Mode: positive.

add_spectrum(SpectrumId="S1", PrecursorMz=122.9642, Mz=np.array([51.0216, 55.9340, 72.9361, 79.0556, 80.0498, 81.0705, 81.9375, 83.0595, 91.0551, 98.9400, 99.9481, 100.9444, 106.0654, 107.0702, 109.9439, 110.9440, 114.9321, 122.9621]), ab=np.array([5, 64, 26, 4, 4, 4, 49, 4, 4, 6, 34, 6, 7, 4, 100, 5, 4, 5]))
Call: Reads as inorganic or metal-containing ion. Elutes at 27.4 min.

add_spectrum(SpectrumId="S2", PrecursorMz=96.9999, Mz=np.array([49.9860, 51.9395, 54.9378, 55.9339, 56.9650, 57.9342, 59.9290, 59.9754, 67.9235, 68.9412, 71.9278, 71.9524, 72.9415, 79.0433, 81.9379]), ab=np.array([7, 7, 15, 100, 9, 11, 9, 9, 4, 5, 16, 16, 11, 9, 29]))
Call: Reads as inorganic or metal-containing ion. Elutes at 27.5 min.

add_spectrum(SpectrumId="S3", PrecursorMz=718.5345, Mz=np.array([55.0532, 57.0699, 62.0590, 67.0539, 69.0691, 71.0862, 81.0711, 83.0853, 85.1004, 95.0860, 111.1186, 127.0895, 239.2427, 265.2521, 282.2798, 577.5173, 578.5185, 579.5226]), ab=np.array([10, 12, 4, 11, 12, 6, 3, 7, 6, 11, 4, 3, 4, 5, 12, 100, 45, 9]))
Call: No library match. Formula: undetermined. Neutral losses: C2H8NO4P to 577.5173. Fragments with one fitting formula: 95.0860 C7H11+, 83.0853 C6H11+, 67.0539 C5H7+, 57.0699 C4H9+. Elutes at 27.5 min.

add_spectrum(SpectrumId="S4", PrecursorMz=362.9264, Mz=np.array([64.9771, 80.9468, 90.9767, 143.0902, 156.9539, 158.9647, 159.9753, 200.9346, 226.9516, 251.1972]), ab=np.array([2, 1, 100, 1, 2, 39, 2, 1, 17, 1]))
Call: Reads as inorganic or metal-containing ion. Elutes at 27.4 min.

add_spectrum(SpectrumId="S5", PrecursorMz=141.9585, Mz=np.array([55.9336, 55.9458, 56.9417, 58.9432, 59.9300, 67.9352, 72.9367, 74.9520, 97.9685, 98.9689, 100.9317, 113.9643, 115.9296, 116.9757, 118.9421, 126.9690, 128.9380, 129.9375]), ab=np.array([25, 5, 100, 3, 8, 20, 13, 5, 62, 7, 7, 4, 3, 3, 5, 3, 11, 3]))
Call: Reads as inorganic or metal-containing ion. Elutes at 27.4 min.

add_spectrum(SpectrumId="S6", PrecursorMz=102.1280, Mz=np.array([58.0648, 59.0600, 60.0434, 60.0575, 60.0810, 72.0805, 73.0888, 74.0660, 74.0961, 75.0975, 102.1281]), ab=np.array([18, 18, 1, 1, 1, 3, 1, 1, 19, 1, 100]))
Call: Likely Triethylamine, CCN(CC)CC (C6H15N, [M+H]+). Likely class: Organonitrogen compounds. Elutes at 27.4 min.
Candidates for C6H15N [M+H]+, with the chance of each: 0.73 Triethylamine, CCN(CC)CC | 0.27 not listed
Annotated peaks: 58.0648 = C3H8N+ loss of C3H8 | 72.0805 = C4H10N+ loss of C2H6 | 74.0961 = C4H12N+ loss of C2H4 | 102.1281 = precursor

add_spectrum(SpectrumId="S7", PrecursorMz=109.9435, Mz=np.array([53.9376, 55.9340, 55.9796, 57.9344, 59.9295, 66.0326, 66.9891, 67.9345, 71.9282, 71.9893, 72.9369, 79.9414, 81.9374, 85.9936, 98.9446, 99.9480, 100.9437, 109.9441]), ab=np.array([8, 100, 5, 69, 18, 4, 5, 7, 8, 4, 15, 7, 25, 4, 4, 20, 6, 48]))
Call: Reads as inorganic or metal-containing ion. Elutes at 27.5 min.

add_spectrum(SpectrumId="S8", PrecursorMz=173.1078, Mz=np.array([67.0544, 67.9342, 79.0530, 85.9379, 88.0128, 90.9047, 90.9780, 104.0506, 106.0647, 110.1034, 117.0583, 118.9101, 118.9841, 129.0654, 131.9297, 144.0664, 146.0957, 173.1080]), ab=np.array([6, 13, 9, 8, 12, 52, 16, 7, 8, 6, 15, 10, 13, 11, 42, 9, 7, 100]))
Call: Tentative composition C11H13N2+. This scan alone may not settle the call. Much of the strong signal is not assigned to this ion. Elutes at 27.5 min.

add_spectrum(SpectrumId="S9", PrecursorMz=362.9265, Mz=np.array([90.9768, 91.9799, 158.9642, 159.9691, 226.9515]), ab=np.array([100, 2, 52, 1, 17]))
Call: Probably not a sample metabolite as such: salt cluster ion, C5H5O10Na6+. Elutes at 27.4 min.

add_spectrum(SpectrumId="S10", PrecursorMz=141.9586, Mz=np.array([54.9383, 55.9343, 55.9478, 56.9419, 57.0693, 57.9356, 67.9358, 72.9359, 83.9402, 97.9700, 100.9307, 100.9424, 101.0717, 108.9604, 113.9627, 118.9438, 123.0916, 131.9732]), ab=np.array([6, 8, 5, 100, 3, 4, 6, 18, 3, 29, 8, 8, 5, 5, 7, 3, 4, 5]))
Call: Reads as inorganic or metal-containing ion. Elutes at 27.4 min.

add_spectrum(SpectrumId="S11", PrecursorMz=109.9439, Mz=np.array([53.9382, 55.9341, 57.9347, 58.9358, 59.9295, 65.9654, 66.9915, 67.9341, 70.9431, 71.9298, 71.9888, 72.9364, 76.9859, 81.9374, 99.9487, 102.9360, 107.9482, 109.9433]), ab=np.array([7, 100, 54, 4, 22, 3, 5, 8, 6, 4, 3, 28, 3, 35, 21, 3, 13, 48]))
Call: Reads as inorganic or metal-containing ion. Elutes at 27.5 min.

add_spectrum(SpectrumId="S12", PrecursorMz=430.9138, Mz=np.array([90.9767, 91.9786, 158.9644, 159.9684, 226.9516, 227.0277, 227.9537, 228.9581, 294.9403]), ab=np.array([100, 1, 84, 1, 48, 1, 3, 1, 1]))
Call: Probably not a sample metabolite as such: salt cluster ion, C6H6O12Na7+. Elutes at 27.4 min.

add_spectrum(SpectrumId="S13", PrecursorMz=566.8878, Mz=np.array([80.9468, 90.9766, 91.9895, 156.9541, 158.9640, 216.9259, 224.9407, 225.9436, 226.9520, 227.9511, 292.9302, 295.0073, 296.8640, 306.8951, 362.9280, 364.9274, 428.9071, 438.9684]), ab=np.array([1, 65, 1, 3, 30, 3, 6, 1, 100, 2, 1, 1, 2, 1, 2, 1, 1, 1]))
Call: Reads as inorganic or metal-containing ion. Elutes at 27.4 min.

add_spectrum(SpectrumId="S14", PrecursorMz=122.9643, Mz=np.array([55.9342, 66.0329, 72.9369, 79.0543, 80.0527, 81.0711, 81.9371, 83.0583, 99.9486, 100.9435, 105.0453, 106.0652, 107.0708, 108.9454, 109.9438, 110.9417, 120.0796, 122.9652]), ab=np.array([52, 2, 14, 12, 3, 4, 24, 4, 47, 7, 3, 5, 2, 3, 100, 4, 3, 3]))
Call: Reads as inorganic or metal-containing ion. Elutes at 27.4 min.

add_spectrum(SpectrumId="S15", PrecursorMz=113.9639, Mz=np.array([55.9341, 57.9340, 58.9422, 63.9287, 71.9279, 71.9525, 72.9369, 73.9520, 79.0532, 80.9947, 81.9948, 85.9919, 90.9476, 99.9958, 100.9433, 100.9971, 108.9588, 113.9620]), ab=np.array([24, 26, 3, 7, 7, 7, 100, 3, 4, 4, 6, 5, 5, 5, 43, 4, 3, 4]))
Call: Reads as inorganic or metal-containing ion. Elutes at 27.5 min.

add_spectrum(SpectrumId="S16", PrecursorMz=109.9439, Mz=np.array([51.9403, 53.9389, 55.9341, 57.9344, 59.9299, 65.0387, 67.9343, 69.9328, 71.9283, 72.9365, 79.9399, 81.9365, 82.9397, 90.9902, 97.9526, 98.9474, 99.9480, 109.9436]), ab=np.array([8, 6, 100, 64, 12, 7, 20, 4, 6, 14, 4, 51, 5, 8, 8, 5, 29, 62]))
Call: Reads as inorganic or metal-containing ion. Elutes at 27.5 min.

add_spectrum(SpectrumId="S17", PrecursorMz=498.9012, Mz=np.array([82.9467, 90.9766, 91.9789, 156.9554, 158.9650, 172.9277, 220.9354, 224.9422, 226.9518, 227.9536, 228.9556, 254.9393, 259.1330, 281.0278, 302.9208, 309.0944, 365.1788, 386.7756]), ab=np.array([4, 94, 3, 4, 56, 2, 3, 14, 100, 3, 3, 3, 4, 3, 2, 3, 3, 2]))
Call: Probably not a sample metabolite as such: salt cluster ion, C7H3O10F6Na6+. Elutes at 27.4 min.

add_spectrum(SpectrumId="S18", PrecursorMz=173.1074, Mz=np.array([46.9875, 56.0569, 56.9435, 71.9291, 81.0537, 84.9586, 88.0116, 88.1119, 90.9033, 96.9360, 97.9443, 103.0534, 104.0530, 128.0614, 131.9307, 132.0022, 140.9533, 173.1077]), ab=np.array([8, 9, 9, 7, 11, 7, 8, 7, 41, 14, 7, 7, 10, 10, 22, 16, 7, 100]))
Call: Tentative composition C11H13N2+. Much of the strong signal is not assigned to this ion. Elutes at 27.5 min.

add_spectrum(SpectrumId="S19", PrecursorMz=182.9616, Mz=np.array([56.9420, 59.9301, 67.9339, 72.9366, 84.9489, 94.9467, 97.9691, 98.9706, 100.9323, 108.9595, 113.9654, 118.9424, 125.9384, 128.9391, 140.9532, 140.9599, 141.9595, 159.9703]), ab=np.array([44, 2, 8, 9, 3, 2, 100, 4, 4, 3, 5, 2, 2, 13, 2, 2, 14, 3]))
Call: Reads as inorganic or metal-containing ion. Elutes at 27.5 min.

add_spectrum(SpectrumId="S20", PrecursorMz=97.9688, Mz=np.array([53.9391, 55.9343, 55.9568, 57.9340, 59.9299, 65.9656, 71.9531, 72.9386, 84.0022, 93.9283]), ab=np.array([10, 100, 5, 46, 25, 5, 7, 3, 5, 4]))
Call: Reads as inorganic or metal-containing ion. Elutes at 27.5 min.

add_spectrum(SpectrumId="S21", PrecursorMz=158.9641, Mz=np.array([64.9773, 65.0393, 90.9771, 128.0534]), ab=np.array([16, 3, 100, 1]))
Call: Reads as inorganic or metal-containing ion. Elutes at 27.4 min.

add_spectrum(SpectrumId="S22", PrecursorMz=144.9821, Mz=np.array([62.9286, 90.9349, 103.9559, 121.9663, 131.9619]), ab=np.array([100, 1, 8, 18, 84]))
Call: Reads as inorganic or metal-containing ion. Elutes at 27.4 min.

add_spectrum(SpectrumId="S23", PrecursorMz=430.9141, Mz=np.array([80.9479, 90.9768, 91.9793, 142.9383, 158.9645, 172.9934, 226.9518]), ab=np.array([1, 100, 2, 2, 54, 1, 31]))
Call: Probably not a sample metabolite as such: salt cluster ion, C6H6O12Na7+. Elutes at 27.4 min.

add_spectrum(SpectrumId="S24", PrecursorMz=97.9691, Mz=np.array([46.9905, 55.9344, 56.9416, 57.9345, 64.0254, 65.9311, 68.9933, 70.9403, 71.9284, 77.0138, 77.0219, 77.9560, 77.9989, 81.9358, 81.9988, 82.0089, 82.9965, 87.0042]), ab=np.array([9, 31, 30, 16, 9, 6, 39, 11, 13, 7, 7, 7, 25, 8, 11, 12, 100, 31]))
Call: Reads as inorganic or metal-containing ion. This scan alone may not settle the call. Elutes at 27.5 min.

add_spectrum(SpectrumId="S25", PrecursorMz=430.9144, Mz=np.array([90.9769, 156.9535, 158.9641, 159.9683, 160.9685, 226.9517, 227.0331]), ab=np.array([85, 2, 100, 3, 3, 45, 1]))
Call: Probably not a sample metabolite as such: salt cluster ion, C6H6O12Na7+. Elutes at 27.4 min.

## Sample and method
Organism or sample type: Pseudomonas aeruginosa
MS platform: timsTOF Pro
Sample metadata: strain: isolate CH2706; time: grown to OD600 about 2; material: bacterial cell pellet; medium: LB medium; method: reversed-phase C18 LC-MS, ESI positive, timsTOF Pro; extract: methanol
Title: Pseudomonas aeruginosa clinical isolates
